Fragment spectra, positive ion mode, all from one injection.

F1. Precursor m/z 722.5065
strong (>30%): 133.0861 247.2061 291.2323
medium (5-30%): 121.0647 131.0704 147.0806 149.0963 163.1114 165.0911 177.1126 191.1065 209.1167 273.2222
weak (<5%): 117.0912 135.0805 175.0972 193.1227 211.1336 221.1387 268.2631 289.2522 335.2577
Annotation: [M+NH4]+ of C37H68O12; a weak lead is CCCCCCCCCc1ccc(OCCOCCOCCOCCOCCOCCOCCOCCOCCOCCOCCO)cc1 or something close to it. Confidence 0.53. tR 6.5 min.
Peak formulas, by exact mass: m/z 291.2323 C19H31O2+; m/z 273.2222 C19H29O+; m/z 247.2061 C17H27O+; m/z 209.1167 C12H17O3+; m/z 191.1065 C12H15O2+; m/z 177.1126 C8H17O4+; m/z 175.0972 C8H15O4+; m/z 165.0911 C10H13O2+; m/z 163.1114 C11H15O+; m/z 149.0963 C10H13O+; m/z 147.0806 C10H11O+; m/z 133.0861 C6H13O3+; m/z 131.0704 C6H11O3+; m/z 121.0647 C8H9O+
Chance of each structure for C37H68O12 [M+NH4]+: 39% CCCCCCCCCc1ccc(OCCOCCOCCOCCOCCOCCOCCOCCOCCOCCOCCO)cc1; 5% CCCCCCC(C)(C)c1ccc(OCCOCCOCCOCCOCCOCCOCCOCCOCCOCCOCCO)cc1; 5% CCC(C)CCC(CC)c1ccc(OCCOCCOCCOCCOCCOCCOCCOCCOCCOCCOCCO)cc1; 4% CCCCCC(C)(CC)c1ccc(OCCOCCOCCOCCOCCOCCOCCOCCOCCOCCOCCO)cc1; 47% none of these

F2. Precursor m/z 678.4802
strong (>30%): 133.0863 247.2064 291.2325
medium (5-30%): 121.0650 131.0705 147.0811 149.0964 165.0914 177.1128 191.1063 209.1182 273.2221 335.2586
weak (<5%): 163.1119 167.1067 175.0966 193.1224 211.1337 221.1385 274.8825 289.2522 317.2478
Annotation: [M+NH4]+ of C35H64O11; a weak lead is CCCCCCCCCc1ccc(OCCOCCOCCOCCOCCOCCOCCOCCOCCOCCO)cc1 or something close to it. Likely class: Phenol ethers. Confidence 0.53. tR 6.5 min.
Peak formulas, by exact mass: m/z 335.2586 C21H35O3+; m/z 291.2325 C19H31O2+; m/z 273.2221 C19H29O+; m/z 247.2064 C17H27O+; m/z 209.1182 C12H17O3+; m/z 191.1063 C12H15O2+; m/z 177.1128 C8H17O4+; m/z 165.0914 C10H13O2+; m/z 149.0964 C10H13O+; m/z 147.0811 C10H11O+; m/z 133.0863 C6H13O3+; m/z 131.0705 C6H11O3+; m/z 121.0650 C8H9O+
Chance of each structure for C35H64O11 [M+NH4]+: 34% CCCCCCCCCc1ccc(OCCOCCOCCOCCOCCOCCOCCOCCOCCOCCO)cc1; 6% CC(C)CC(C)CC(C)c1ccc(OCCOCCOCCOCCOCCOCCOCCOCCOCCOCCO)cc1; 6% CCC(C)CCC(CC)c1ccc(OCCOCCOCCOCCOCCOCCOCCOCCOCCOCCO)cc1; 4% CCCCCCC(C)(C)c1ccc(OCCOCCOCCOCCOCCOCCOCCOCCOCCOCCO)cc1; 3% CC(C)CCCCCCc1ccc(OCCOCCOCCOCCOCCOCCOCCOCCOCCOCCO)cc1; 47% none of these

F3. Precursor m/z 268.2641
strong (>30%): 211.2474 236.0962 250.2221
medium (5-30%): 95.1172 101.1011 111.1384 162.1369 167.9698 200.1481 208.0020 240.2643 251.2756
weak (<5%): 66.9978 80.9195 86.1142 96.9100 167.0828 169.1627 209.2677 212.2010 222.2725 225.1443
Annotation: Ion formula probably C17H34NO+. A better scan would help confirm this. Much of the strong signal is not assigned to this ion. tR 6.5 min.

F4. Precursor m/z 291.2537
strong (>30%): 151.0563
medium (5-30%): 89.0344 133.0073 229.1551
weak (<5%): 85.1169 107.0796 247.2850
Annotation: Ion formula probably C16H35O4+. A better scan would help confirm this. Much of the strong signal is not assigned to this ion. tR 6.6 min.

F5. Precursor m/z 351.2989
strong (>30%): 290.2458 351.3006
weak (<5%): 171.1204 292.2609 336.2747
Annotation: Ion formula probably C19H40N2NaO2+. Likely class: Fatty Acyls. Confidence 0.68. tR 6.7 min.
Peak formulas, by exact mass: m/z 351.3006 C19H40N2NaO2+ (precursor); m/z 290.2458 C17H33NNaO+ (C2H7NO lost)
Chance of each structure for C19H40N2O2 [M+Na]+: 30% N,N-dimethyl-3-(tetradecanoylamino)propan-1-amine oxide, CCCCCCCCCCCCCC(=O)NCCC[N+](C)(C)[O-]; 70% none of these

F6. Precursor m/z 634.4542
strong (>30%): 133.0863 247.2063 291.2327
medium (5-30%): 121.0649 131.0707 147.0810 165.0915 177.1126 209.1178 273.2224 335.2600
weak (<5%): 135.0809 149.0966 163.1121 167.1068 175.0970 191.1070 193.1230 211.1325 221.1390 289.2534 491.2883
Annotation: Tentatively Nonoxynol-9, CCCCCCCCCc1ccc(OCCOCCOCCOCCOCCOCCOCCOCCOCCO)cc1 (C33H60O10, [M+NH4]+). Likely class: Phenol ethers. Confidence 0.52. tR 6.7 min.
Peak formulas, by exact mass: m/z 291.2327 C19H31O2+; m/z 273.2224 C19H29O+; m/z 247.2063 C17H27O+; m/z 209.1178 C12H17O3+; m/z 177.1126 C8H17O4+; m/z 165.0915 C10H13O2+; m/z 163.1121 C11H15O+; m/z 149.0966 C10H13O+; m/z 147.0810 C10H11O+; m/z 133.0863 C6H13O3+; m/z 131.0707 C6H11O3+; m/z 121.0649 C8H9O+
Chance of each structure for C33H60O10 [M+NH4]+: 52% Nonoxynol-9, CCCCCCCCCc1ccc(OCCOCCOCCOCCOCCOCCOCCOCCOCCO)cc1; 7% CCC(C)CCC(CC)c1ccc(OCCOCCOCCOCCOCCOCCOCCOCCOCCO)cc1; 6% CCC(C)CC(C)(CC)c1ccc(OCCOCCOCCOCCOCCOCCOCCOCCOCCO)cc1; 5% CCCCCCC(C)(C)c1ccc(OCCOCCOCCOCCOCCOCCOCCOCCOCCO)cc1; 30% none of these

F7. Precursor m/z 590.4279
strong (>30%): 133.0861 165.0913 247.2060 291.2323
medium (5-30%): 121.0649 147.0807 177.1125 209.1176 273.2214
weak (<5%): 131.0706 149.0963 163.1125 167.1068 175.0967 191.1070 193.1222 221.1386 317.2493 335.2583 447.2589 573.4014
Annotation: [M+NH4]+ of C31H56O9; a weak lead is CCCCCCCCCc1ccc(OCCOCCOCCOCCOCCOCCOCCOCCO)cc1 or something close to it. Confidence 0.52. tR 6.8 min.
Peak formulas, by exact mass: m/z 447.2589 C22H39O9+; m/z 291.2323 C19H31O2+; m/z 273.2214 C19H29O+; m/z 247.2060 C17H27O+; m/z 209.1176 C12H17O3+; m/z 191.1070 C12H15O2+; m/z 165.0913 C10H13O2+; m/z 149.0963 C10H13O+; m/z 147.0807 C10H11O+; m/z 131.0706 C6H11O3+; m/z 121.0649 C8H9O+
Chance of each structure for C31H56O9 [M+NH4]+: 32% CCCCCCCCCc1ccc(OCCOCCOCCOCCOCCOCCOCCOCCO)cc1; 6% CCCCCCC(C)(C)c1ccc(OCCOCCOCCOCCOCCOCCOCCOCCO)cc1; 4% CCC(C)CCC(CC)c1ccc(OCCOCCOCCOCCOCCOCCOCCOCCO)cc1; 4% CCCCC(CCCC)c1ccc(OCCOCCOCCOCCOCCOCCOCCOCCO)cc1; 3% CCCCCC(C)(CC)c1ccc(OCCOCCOCCOCCOCCOCCOCCOCCO)cc1; 51% none of these

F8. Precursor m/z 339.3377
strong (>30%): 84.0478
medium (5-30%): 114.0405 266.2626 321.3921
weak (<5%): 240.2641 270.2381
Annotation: Composition C21H43N2O+; not identified further. A better scan would help confirm this. Much of the strong signal is not assigned to this ion. tR 6.8 min.

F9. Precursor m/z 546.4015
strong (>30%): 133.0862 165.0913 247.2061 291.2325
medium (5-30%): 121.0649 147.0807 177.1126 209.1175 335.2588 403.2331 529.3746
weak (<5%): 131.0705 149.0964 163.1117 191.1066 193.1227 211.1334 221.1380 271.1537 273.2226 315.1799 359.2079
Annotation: [M+NH4]+ of C29H52O8; a weak lead is CCCCCCCCCc1ccc(OCCOCCOCCOCCOCCOCCOCCO)cc1 or something close to it. Confidence 0.51. tR 6.8 min.
Peak formulas, by exact mass: m/z 529.3746 C29H53O8+ (NH3 lost); m/z 403.2331 C20H35O8+; m/z 291.2325 C19H31O2+; m/z 247.2061 C17H27O+; m/z 209.1175 C12H17O3+; m/z 165.0913 C10H13O2+; m/z 163.1117 C11H15O+; m/z 149.0964 C10H13O+; m/z 147.0807 C10H11O+; m/z 121.0649 C8H9O+
Chance of each structure for C29H52O8 [M+NH4]+: 21% CCCCCCCCCc1ccc(OCCOCCOCCOCCOCCOCCOCCO)cc1; 17% CCCCCCC(C)(C)c1ccc(OCCOCCOCCOCCOCCOCCOCCO)cc1; 62% none of these

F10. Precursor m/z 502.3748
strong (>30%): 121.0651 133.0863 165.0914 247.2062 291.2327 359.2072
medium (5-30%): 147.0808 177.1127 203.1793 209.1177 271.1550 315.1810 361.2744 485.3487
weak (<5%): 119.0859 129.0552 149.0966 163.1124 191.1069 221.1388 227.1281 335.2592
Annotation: [M+NH4]+ of C27H48O7; a weak lead is CCCCCCCCCc1ccc(OCCOCCOCCOCCOCCOCCO)cc1 or something close to it. Confidence 0.51. tR 6.9 min.
Peak formulas, by exact mass: m/z 485.3487 C27H49O7+ (NH3 lost); m/z 359.2072 C18H31O7+; m/z 315.1810 C16H27O6+; m/z 271.1550 C14H23O5+; m/z 247.2062 C17H27O+; m/z 209.1177 C12H17O3+; m/z 203.1793 C15H23+; m/z 165.0914 C10H13O2+; m/z 163.1124 C11H15O+; m/z 147.0808 C10H11O+; m/z 121.0651 C8H9O+
Chance of each structure for C27H48O7 [M+NH4]+: 21% CCCCCCCCCc1ccc(OCCOCCOCCOCCOCCOCCO)cc1; 9% CCCCCCC(C)(C)c1ccc(OCCOCCOCCOCCOCCOCCO)cc1; 70% none of these

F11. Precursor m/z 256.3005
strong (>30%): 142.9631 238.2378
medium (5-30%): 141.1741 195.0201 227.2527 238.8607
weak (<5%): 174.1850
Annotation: Ion formula probably C17H38N+. Much of the strong signal is not assigned to this ion. tR 6.9 min.

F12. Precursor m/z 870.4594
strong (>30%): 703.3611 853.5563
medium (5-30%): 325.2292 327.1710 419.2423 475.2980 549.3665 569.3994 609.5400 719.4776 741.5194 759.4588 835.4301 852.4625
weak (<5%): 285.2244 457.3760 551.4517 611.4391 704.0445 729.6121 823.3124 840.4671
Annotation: Ion formula probably C54H64NO9+. A better scan would help confirm this. tR 7.0 min.

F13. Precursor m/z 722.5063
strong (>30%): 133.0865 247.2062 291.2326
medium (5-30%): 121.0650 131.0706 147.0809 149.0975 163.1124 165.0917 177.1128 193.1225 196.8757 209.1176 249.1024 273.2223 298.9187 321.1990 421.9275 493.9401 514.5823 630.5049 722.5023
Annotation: [M+NH4]+ of C37H68O12; a weak lead is CCCCCCCCCc1ccc(OCCOCCOCCOCCOCCOCCOCCOCCOCCOCCOCCO)cc1 or something close to it. Likely class: Phenol ethers. Confidence 0.52. tR 7.0 min.
Peak formulas, by exact mass: m/z 722.5023 C37H72NO12+ (precursor); m/z 291.2326 C19H31O2+; m/z 273.2223 C19H29O+; m/z 247.2062 C17H27O+; m/z 209.1176 C12H17O3+; m/z 193.1225 C12H17O2+; m/z 177.1128 C8H17O4+; m/z 165.0917 C10H13O2+; m/z 163.1124 C11H15O+; m/z 147.0809 C10H11O+; m/z 133.0865 C6H13O3+; m/z 131.0706 C6H11O3+; m/z 121.0650 C8H9O+
Chance of each structure for C37H68O12 [M+NH4]+: 39% CCCCCCCCCc1ccc(OCCOCCOCCOCCOCCOCCOCCOCCOCCOCCOCCO)cc1; 5% CCCCCCC(C)(C)c1ccc(OCCOCCOCCOCCOCCOCCOCCOCCOCCOCCOCCO)cc1; 5% CCC(C)CCC(CC)c1ccc(OCCOCCOCCOCCOCCOCCOCCOCCOCCOCCOCCO)cc1; 4% CCCCCC(C)(CC)c1ccc(OCCOCCOCCOCCOCCOCCOCCOCCOCCOCCOCCO)cc1; 47% none of these

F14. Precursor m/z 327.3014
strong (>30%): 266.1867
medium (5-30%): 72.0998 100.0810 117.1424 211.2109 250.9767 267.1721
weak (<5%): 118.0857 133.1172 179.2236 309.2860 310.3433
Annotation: Ion formula probably C19H39N2O2+. A better scan would help confirm this. Much of the strong signal is not assigned to this ion. tR 7.1 min.

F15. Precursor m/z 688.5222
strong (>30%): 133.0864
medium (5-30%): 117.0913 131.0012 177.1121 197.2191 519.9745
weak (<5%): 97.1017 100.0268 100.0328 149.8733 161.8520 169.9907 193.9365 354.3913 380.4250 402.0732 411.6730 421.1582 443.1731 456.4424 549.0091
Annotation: [M+NH4]+ of C34H70O12; a weak lead is CCCCCCCOCCOCCOCCOCCOCCOCCOCCOCCOCCOCCOCCOCCCCC or something close to it. Likely class: Organooxygen compounds. A better scan would help confirm this. Confidence 0.52. tR 7.1 min.
Peak formulas, by exact mass: m/z 177.1121 C8H17O4+; m/z 133.0864 C6H13O3+; m/z 117.0913 C6H13O2+; m/z 97.1017 C7H13+
Chance of each structure for C34H70O12 [M+NH4]+: 30% CCCCCCCCCCCCOCCOCCOCCOCCOCCOCCOCCOCCOCCOCCOCCO; 12% CCCCCCCCCOCCOCCOCCOCCOCCOCCOCCOCCOCCOCCOCCOCCC; 3% CCCCCCCOCCOCCOCCOCCOCCOCCOCCOCCOCCOCCOCCOCCCCC; 3% CCCCCCCCOCCOCCOCCOCCOCCOCCOCCOCCOCCOCCOCCOCCCC; 52% none of these

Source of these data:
Organism or sample type: Homo sapiens
Mass spectrometer: LTQ Orbitrap Velos
Study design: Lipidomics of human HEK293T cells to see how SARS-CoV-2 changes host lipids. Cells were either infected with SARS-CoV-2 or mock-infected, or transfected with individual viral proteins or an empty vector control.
Strain: HEK293T
Material: cells
Treatment: viral protein orf8 plasmid
Time: 48 h
Title: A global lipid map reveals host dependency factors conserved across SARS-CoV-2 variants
